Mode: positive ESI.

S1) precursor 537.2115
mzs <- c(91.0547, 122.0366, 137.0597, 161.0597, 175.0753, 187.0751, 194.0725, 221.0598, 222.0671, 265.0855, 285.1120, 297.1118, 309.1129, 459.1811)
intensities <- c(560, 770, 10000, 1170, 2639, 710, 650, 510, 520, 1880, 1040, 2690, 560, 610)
annotation <- c("C7H7+", NA, "C8H9O2+", "C10H9O2+", "C11H11O2+", "C12H11O2+", NA, "C15H9O2+", NA, "C17H13O3+", "C17H17O4+", "C18H17O4+", "C19H17O4+", "C28H27O6+ loss of C2H6O3")
C30H33O9+; most likely C30H32O9 as [M+H]+. No structure assigned. Collision energy 27.5.
Ranked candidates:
COc1cc(C2Oc3c(OC)cc(C4Oc5c(OC)cc(C=CCO)cc5C4CO)cc3C2CO)ccc1O as [M+H]+: 14%
COc1cc(C(O)C(CO)Oc2ccc(C3Oc4c(OC)cc(C=CCO)cc4C3CO)cc2OC)ccc1O as [M+H-H2O]+: 8%
something else: 78%

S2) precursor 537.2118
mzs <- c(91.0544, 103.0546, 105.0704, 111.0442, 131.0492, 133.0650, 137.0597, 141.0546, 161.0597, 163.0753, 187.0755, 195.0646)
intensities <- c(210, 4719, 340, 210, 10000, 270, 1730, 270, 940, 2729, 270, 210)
annotation <- c(NA, "C8H7+", NA, NA, "C9H7O+", NA, "C8H9O2+", NA, "C10H9O2+", "C10H11O2+", NA, NA)
Tentative composition C30H33O9+. Collision energy 27.5.

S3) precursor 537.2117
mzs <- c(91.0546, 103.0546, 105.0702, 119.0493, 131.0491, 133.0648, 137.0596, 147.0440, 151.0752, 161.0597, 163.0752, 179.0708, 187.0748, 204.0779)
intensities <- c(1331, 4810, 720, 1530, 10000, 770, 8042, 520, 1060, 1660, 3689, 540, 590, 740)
annotation <- c("C7H7+", "C8H7+", "C8H9+", "C8H7O+", "C9H7O+", "C9H9O+", "C8H9O2+", "C9H7O2+", "C9H11O2+", "C10H9O2+", "C10H11O2+", "C10H11O3+", "C12H11O2+", NA)
Tentative composition C30H33O9+. Collision energy 27.5.

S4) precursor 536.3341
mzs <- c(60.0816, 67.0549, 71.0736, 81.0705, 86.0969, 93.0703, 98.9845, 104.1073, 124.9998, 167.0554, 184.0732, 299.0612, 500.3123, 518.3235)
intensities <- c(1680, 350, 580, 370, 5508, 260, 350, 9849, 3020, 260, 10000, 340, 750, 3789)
annotation <- c("C3H10N+", NA, NA, NA, "C5H12N+", NA, NA, "C5H14NO+", "C2H6O4P+", NA, "C5H15NO4P+", NA, NA, NA)
Tentatively the lipid LPC 18:2;O (C26H50NO8P, [M+H]+). Collision energy 27.5.

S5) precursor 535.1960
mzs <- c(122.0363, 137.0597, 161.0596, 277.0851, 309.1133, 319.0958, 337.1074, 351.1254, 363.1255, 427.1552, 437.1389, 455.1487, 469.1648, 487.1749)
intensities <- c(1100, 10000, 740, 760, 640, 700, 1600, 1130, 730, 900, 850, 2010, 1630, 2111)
annotation <- c("C7H6O2+•", "C8H9O2+", "C10H9O2+", NA, "C19H17O4+", NA, "C20H17O5+", NA, NA, "C27H23O5+", "C28H21O5+ loss of C2H10O4", "C28H23O6+ loss of C2H8O3", "C29H25O6+ loss of CH6O3", "C29H27O7+ loss of CH4O2")
Tentatively COc1cc(C2Oc3c(OC)cc(C4Oc5c(OC)cc(C=CC=O)cc5C4CO)cc3C2CO)ccc1O or a related isomer (C30H30O9, [M+H]+). Collision energy 27.5.
Ranked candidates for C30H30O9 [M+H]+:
COc1cc(C2Oc3c(OC)cc(C4Oc5c(OC)cc(C=CC=O)cc5C4CO)cc3C2CO)ccc1O: 43%
something else: 57%

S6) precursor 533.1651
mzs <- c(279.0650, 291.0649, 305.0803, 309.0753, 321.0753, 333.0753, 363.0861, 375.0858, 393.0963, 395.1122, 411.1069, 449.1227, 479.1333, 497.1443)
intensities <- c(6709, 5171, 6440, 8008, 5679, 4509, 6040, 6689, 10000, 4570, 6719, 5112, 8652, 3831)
C26H29O12+; most likely C26H28O12 as [M+H]+. No structure assigned. Collision energy 27.5.

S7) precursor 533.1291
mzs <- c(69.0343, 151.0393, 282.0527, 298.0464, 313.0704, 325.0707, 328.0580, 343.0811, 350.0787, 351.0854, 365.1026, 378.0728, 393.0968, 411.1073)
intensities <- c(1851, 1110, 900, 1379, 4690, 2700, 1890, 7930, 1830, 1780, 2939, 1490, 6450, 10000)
annotation <- c("C4H5O+", "C8H7O3+", NA, NA, "C17H13O6+", "C18H13O6+", "C17H12O7+•", "C18H15O7+", "C20H14O6+•", NA, "C21H17O6+", NA, "C22H17O7+", "C22H19O8+")
Tentative composition C25H25O13+. Collision energy 27.5.

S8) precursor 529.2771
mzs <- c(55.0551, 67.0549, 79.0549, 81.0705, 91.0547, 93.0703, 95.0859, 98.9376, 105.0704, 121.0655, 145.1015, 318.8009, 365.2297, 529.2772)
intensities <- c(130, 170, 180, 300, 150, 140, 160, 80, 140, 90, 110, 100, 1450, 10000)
Fragments with one fitting formula: 145.1015 C11H13+, 121.0655 C8H9O+, 105.0704 C8H9+, 95.0859 C7H11+, 93.0703 C7H9+, 91.0547 C7H7+, 81.0705 C6H9+. Candidate ion formulas, none certain: C28H42NaO8+ (score 0.48, explains 63%). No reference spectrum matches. Collision energy 27.5.

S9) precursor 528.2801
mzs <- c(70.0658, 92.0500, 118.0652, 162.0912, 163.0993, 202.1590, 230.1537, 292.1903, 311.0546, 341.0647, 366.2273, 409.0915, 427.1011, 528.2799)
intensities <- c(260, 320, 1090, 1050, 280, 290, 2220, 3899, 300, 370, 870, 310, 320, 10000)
annotation <- c("C4H8N+", "C6H6N+", "C8H8N+", "C10H12NO+", NA, "C14H20N+", "C15H20NO+", NA, NA, NA, "C20H32NO5+", NA, NA, "C26H42NO10+ (precursor)")
Tentative composition C26H42NO10+. Collision energy 27.5.

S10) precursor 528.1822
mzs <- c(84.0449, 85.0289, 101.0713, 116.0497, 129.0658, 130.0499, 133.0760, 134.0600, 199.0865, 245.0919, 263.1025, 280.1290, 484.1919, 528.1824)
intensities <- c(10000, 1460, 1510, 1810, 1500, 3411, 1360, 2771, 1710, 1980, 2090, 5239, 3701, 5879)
Fragments with one fitting formula: 134.0600 C8H8NO+, 133.0760 C8H9N2+, 130.0499 C5H8NO3+, 129.0658 C5H9N2O2+, 116.0497 C8H6N+, 101.0713 C4H9N2O+, 85.0289 C4H5O2+, 84.0449 C4H6NO+. Commonly read as 84.0449 (glutamate or glutamine fragment), though other structures fit. No confident formula. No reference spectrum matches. Collision energy 27.5.

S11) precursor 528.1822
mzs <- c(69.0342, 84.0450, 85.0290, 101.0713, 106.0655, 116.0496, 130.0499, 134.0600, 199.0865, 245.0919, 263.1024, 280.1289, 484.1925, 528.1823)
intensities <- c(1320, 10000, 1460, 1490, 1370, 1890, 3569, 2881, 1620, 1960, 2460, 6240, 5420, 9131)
Fragments with one fitting formula: 134.0600 C8H8NO+, 130.0499 C5H8NO3+, 116.0496 C8H6N+, 106.0655 C7H8N+, 101.0713 C4H9N2O+, 85.0290 C4H5O2+, 84.0450 C4H6NO+. Commonly read as 84.0450 (glutamate or glutamine fragment), though other structures fit. No confident formula. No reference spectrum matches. Collision energy 27.5.

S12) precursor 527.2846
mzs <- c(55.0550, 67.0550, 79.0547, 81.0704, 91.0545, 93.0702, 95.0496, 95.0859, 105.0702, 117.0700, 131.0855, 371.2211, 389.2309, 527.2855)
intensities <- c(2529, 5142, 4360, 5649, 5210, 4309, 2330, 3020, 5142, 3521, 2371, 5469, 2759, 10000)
Fragments with one fitting formula: 131.0855 C10H11+, 117.0700 C9H9+, 105.0702 C8H9+, 95.0859 C7H11+, 95.0496 C6H7O+, 93.0702 C7H9+, 91.0545 C7H7+, 81.0704 C6H9+, 79.0547 C6H7+. Commonly read as 91.0545 (benzyl or tropylium), though other structures fit. No confident formula. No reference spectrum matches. Collision energy 27.5.

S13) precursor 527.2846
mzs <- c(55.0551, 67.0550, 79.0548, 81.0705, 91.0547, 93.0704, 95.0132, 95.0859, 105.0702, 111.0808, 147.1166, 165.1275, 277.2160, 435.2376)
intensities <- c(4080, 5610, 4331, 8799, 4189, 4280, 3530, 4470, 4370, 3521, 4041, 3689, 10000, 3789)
annotation <- c("C4H7+", "C5H7+", "C6H7+", "C6H9+", "C7H7+", "C7H9+", "C5H3O2+", "C7H11+", "C8H9+", "C7H11O+", "C11H15+", "C11H17O+", "C18H29O2+", "C24H35O7+ loss of C3H8O3")
Tentative composition C27H43O10+. Collision energy 27.5.

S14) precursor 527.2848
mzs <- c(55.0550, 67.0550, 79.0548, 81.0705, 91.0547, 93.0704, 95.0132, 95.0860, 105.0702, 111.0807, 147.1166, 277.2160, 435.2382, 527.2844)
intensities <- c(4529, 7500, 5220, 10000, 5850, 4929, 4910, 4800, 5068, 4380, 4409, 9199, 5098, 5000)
annotation <- c("C4H7+", "C5H7+", "C6H7+", "C6H9+", "C7H7+", "C7H9+", "C5H3O2+", "C7H11+", "C8H9+", "C7H11O+", "C11H15+", "C18H29O2+", "C24H35O7+ loss of C3H8O3", "C27H43O10+ (precursor)")
Tentative composition C27H43O10+. Collision energy 27.5.

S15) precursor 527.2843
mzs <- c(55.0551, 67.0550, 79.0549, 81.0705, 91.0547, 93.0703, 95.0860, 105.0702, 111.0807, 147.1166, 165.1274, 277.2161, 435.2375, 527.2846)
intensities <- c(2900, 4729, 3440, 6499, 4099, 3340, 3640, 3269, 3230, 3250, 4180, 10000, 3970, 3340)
annotation <- c("C4H7+", "C5H7+", "C6H7+", "C6H9+", "C7H7+", "C7H9+", "C7H11+", "C8H9+", "C7H11O+", "C11H15+", "C11H17O+", "C18H29O2+", "C24H35O7+ loss of C3H8O3", "C27H43O10+ (precursor)")
Tentative composition C27H43O10+. Collision energy 27.5.

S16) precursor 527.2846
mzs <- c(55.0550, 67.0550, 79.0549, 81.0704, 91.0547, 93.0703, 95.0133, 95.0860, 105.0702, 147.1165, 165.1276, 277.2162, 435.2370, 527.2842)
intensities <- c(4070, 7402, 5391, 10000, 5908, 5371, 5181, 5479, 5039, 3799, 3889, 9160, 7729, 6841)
annotation <- c("C4H7+", "C5H7+", "C6H7+", "C6H9+", "C7H7+", "C7H9+", "C5H3O2+", "C7H11+", "C8H9+", "C11H15+", "C11H17O+", "C18H29O2+", NA, "C27H43O10+ (precursor)")
Tentative composition C27H43O10+. Collision energy 27.5.

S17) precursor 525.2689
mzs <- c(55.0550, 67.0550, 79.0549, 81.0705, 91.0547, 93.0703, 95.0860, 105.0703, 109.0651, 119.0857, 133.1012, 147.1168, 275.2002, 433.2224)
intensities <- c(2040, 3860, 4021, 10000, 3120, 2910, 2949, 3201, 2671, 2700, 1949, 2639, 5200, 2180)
Fragments with one fitting formula: 147.1168 C11H15+, 133.1012 C10H13+, 119.0857 C9H11+, 109.0651 C7H9O+, 105.0703 C8H9+, 95.0860 C7H11+, 93.0703 C7H9+, 91.0547 C7H7+, 81.0705 C6H9+. Commonly read as 91.0547 (benzyl or tropylium), though other structures fit. No confident formula. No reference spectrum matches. Collision energy 27.5.

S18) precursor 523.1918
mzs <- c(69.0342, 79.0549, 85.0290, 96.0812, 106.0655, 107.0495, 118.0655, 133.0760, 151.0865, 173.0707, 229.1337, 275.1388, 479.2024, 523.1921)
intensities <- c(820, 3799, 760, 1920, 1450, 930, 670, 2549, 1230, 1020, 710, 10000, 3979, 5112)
Losses from the precursor: CO2 to 479.2024. Candidate ion formulas, none certain: C24H31N2O11+ (score 0.61, explains 82%). Under C24H31N2O11+: fragment formulas: 479.2024 C23H31N2O9+, 275.1388 C15H19N2O3+, 229.1337 C14H17N2O+, 173.0707 C10H9N2O+, 151.0865 C8H11N2O+, 133.0760 C8H9N2+, 118.0655 C8H8N+, 107.0495 C7H7O+, 106.0655 C7H8N+, 96.0812 C6H10N+, 85.0290 C4H5O2+, 79.0549 C6H7+, 69.0342 C4H5O+. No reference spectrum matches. Collision energy 27.5.

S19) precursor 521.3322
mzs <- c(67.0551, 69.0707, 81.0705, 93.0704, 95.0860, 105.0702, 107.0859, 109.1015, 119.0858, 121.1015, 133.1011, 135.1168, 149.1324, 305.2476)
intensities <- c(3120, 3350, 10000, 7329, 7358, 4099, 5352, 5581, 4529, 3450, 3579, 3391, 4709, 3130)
annotation <- c("C5H7+", "C5H9+", "C6H9+", "C7H9+", "C7H11+", "C8H9+", "C8H11+", "C8H13+", "C9H11+", "C9H13+", "C10H13+", "C10H15+", "C11H17+", NA)
C26H49O10+; most likely C26H48O10 as [M+H]+. No structure assigned. Collision energy 27.5.

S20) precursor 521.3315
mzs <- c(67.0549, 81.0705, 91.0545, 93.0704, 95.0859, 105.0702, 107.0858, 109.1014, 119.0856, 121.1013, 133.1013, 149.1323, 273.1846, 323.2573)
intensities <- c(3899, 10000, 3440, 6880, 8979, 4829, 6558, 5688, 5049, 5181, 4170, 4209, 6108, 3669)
Fragments with one fitting formula: 149.1323 C11H17+, 133.1013 C10H13+, 121.1013 C9H13+, 119.0856 C9H11+, 109.1014 C8H13+, 107.0858 C8H11+, 105.0702 C8H9+, 95.0859 C7H11+, 93.0704 C7H9+, 91.0545 C7H7+, 81.0705 C6H9+. Commonly read as 91.0545 (benzyl or tropylium), though other structures fit. No confident formula. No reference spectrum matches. Collision energy 27.5.

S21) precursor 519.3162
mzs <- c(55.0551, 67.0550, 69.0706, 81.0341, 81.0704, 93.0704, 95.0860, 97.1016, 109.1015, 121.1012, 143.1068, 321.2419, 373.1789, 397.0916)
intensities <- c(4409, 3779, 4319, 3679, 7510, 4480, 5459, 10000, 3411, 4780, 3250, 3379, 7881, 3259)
Fragments with one fitting formula: 143.1068 C8H15O2+, 121.1012 C9H13+, 109.1015 C8H13+, 97.1016 C7H13+, 95.0860 C7H11+, 93.0704 C7H9+, 81.0704 C6H9+, 81.0341 C5H5O+. No confident formula. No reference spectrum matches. Collision energy 27.5.

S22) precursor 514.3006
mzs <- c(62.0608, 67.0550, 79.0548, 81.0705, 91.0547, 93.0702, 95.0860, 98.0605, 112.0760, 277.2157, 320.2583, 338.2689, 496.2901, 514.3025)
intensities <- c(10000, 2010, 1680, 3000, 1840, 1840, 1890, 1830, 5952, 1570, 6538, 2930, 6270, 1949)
annotation <- c(NA, "C5H7+", "C6H7+", "C6H9+", "C7H7+", "C7H9+", "C7H11+", NA, NA, NA, "C20H34NO2+", "C20H36NO3+", "C26H42NO8+ loss of H2O", "C26H44NO9+ (precursor)")
Tentative composition C26H44NO9+. Collision energy 27.5.

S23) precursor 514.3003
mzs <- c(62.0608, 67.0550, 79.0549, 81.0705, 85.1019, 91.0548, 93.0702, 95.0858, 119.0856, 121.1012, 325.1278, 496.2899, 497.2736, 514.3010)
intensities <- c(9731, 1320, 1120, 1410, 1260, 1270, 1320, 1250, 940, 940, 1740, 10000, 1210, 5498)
annotation <- c("C2H8NO+", "C5H7+", "C6H7+", "C6H9+", "C6H13+", "C7H7+", "C7H9+", "C7H11+", "C9H11+", "C9H13+", NA, NA, NA, "C26H44NO9+ (precursor)")
Tentative composition C26H44NO9+. Collision energy 27.5.

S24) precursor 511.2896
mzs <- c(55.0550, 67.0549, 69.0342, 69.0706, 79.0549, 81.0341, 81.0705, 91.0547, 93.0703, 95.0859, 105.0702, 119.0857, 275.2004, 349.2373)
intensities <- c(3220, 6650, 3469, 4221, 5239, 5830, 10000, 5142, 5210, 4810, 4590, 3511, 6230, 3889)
annotation <- c("C4H7+", "C5H7+", "C4H5O+", "C5H9+", "C6H7+", "C5H5O+", "C6H9+", "C7H7+", "C7H9+", "C7H11+", "C8H9+", "C9H11+", "C18H27O2+", "C21H33O4+")
Tentative composition C27H43O9+. Collision energy 27.5.

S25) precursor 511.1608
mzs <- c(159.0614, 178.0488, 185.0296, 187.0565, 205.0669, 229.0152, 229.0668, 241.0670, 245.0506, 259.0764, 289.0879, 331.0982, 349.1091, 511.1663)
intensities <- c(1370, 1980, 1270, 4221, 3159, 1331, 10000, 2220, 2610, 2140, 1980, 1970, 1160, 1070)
Losses from the precursor: C6H10O5 to 349.1091, C6H12O6 to 331.0982, C12H20O10 to 187.0565. No confident formula. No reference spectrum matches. Collision energy 27.5.

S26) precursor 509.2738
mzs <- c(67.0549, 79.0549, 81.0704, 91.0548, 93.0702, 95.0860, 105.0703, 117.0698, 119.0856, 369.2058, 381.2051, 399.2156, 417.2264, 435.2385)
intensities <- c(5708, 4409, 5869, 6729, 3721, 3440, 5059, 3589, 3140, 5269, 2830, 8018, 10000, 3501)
annotation <- c("C5H7+", "C6H7+", "C6H9+", "C7H7+", "C7H9+", "C7H11+", "C8H9+", "C9H9+", "C9H11+", NA, NA, NA, NA, "C24H35O7+ loss of C3H6O2")
C27H41O9+; most likely C27H40O9 as [M+H]+. No structure assigned. Collision energy 27.5.

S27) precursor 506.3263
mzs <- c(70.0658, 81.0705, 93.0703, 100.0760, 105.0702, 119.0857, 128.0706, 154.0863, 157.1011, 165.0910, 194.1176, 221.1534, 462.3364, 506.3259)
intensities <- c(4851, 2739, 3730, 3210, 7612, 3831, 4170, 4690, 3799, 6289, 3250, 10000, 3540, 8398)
Candidate ion formulas, none certain: C32H44NO4+ (score 0.85, explains 94%). Under C32H44NO4+: fragment formulas: 462.3364 C31H44NO2+, 221.1534 C14H21O2+, 194.1176 C11H16NO2+, 165.0910 C10H13O2+, 157.1011 C12H13+, 154.0863 C8H12NO2+, 128.0706 C6H10NO2+, 119.0857 C9H11+, 105.0702 C8H9+, 100.0760 C5H10NO+, 93.0703 C7H9+, 81.0705 C6H9+, 70.0658 C4H8N+. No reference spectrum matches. Collision energy 27.5.

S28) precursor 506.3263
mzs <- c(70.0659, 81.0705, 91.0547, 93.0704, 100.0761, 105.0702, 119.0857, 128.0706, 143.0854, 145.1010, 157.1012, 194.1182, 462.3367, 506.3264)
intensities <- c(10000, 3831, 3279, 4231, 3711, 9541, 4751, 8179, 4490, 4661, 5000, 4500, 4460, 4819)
Losses from the precursor: CO2 to 462.3367. Fragments with one fitting formula: 157.1012 C12H13+, 143.0854 C11H11+, 128.0706 C6H10NO2+, 119.0857 C9H11+, 105.0702 C8H9+, 100.0761 C5H10NO+, 93.0704 C7H9+, 91.0547 C7H7+, 81.0705 C6H9+. Commonly read as 91.0547 (benzyl or tropylium), though other structures fit. No confident formula. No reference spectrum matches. Collision energy 27.5.

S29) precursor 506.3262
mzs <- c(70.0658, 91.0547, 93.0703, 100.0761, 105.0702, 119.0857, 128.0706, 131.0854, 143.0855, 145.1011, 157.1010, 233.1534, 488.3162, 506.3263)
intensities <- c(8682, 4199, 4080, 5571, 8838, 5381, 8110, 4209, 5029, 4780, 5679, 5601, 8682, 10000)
annotation <- c("C4H8N+", "C7H7+", "C7H9+", "C5H10NO+", "C8H9+", "C9H11+", "C6H10NO2+", "C10H11+", "C11H11+", "C11H13+", "C12H13+", "C15H21O2+", "C32H42NO3+ loss of H2O", "C32H44NO4+ (precursor)")
Tentative composition C32H44NO4+. Collision energy 27.5.

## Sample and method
Organism listed for the study: Passiflora edulis
Acquired on: Q Exactive
Dataset: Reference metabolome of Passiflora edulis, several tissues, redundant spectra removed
